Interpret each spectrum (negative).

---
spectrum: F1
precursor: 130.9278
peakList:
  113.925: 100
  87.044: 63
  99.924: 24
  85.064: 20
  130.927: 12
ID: Reads as inorganic or metal-containing ion. The spectrum may be mixed. RT 1302 s. Collision energy 21.5.

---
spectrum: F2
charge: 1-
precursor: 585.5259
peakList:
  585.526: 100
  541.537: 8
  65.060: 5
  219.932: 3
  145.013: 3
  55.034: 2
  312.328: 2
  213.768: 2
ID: Ion formula probably C39H69O3-. A better scan would help confirm this. RT 1302 s. Collision energy 21.5.

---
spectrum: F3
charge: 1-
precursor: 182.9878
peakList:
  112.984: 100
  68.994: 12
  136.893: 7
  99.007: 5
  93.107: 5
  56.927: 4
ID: Reads as inorganic or metal-containing ion. RT 1302 s. Collision energy 21.5.

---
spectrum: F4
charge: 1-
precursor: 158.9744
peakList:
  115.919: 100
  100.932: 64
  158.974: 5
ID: Reads as inorganic or metal-containing ion. RT 1303 s. Collision energy 21.5.

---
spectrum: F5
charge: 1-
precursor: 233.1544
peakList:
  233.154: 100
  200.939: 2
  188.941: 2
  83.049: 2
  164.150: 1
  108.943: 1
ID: Reads as inorganic or metal-containing ion. A better scan would help confirm this. RT 1303 s. Collision energy 21.5.

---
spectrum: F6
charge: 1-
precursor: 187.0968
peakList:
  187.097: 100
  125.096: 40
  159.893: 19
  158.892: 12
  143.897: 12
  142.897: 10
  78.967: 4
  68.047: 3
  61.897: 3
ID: Reads as inorganic or metal-containing ion. A better scan would help confirm this. RT 1303 s. Collision energy 21.5.

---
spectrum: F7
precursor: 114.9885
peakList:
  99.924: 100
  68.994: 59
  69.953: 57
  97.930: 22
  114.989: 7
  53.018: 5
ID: Reads as inorganic or metal-containing ion. The spectrum may be mixed. RT 1304 s. Collision energy 21.5.

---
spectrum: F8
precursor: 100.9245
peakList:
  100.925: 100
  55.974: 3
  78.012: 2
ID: Reads as inorganic or metal-containing ion. A better scan would help confirm this. The spectrum may be mixed. RT 1304 s. Collision energy 21.5.

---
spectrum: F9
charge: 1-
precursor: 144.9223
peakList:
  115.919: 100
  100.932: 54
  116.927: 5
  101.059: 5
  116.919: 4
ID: Reads as inorganic or metal-containing ion. RT 1305 s. Collision energy 21.5.

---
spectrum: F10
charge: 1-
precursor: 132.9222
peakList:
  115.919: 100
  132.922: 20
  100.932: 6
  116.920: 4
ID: Reads as inorganic or metal-containing ion. A better scan would help confirm this. RT 1305 s. Collision energy 21.5.

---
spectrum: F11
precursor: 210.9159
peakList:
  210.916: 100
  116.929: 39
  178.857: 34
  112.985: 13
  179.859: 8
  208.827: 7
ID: Reads as inorganic or metal-containing ion. RT 1305 s. Collision energy 21.5.

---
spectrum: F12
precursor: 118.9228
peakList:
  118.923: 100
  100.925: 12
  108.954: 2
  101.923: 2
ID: Reads as inorganic or metal-containing ion. A better scan would help confirm this. The spectrum may be mixed. RT 1306 s. Collision energy 21.5.

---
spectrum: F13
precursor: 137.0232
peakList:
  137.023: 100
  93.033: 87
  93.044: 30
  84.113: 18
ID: Reads as inorganic or metal-containing ion. A better scan would help confirm this. The spectrum may be mixed. RT 1306 s. Collision energy 21.5.

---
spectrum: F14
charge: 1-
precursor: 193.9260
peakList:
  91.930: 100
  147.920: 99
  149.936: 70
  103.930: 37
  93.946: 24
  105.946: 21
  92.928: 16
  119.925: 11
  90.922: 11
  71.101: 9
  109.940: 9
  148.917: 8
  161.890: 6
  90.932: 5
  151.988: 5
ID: Reads as inorganic or metal-containing ion. RT 1306 s. Collision energy 21.5.

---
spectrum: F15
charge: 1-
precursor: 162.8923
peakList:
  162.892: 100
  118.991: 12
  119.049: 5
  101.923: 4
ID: Reads as inorganic or metal-containing ion. A better scan would help confirm this. RT 1307 s. Collision energy 21.5.

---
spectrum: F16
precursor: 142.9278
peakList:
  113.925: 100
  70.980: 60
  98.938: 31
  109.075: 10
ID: Reads as inorganic or metal-containing ion. RT 1307 s. Collision energy 21.5.

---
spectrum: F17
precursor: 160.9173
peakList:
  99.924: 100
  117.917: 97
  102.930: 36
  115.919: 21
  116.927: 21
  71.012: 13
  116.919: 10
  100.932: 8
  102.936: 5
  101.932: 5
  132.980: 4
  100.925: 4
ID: Reads as inorganic or metal-containing ion. The spectrum may be mixed. RT 1307 s. Collision energy 21.5.

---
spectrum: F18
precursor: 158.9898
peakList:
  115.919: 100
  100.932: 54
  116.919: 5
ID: Reads as inorganic or metal-containing ion. The spectrum may be mixed. RT 1308 s. Collision energy 21.5.

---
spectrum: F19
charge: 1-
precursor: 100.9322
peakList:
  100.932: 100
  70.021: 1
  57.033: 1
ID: Reads as inorganic or metal-containing ion. A better scan would help confirm this. RT 1308 s. Collision energy 21.5.

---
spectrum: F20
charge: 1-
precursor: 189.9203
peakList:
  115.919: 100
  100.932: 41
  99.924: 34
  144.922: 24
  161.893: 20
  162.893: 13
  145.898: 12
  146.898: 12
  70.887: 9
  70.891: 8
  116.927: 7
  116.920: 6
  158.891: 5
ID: Reads as inorganic or metal-containing ion. RT 1308 s. Collision energy 21.5.

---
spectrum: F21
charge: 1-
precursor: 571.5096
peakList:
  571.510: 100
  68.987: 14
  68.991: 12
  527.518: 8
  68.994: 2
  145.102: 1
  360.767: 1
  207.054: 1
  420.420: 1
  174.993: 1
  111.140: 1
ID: Ion formula probably C38H67O3-. A better scan would help confirm this. RT 1309 s. Collision energy 21.5.

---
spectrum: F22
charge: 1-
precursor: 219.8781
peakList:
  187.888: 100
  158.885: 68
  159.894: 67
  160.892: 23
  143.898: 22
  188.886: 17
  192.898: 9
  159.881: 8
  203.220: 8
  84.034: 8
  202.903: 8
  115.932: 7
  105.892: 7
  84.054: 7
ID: Reads as inorganic or metal-containing ion. RT 1309 s. Collision energy 21.5.

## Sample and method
Sample origin: Solanum lycopersicum
Mass spectrometer: Thermo Q Exactive Plus Orbitrap
Strain: Moneymaker
Extract: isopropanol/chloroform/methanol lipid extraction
Material: roots
Treatment: hypoxia (48 h waterlogging)
Method: C30 reversed phase, negative mode
Dataset: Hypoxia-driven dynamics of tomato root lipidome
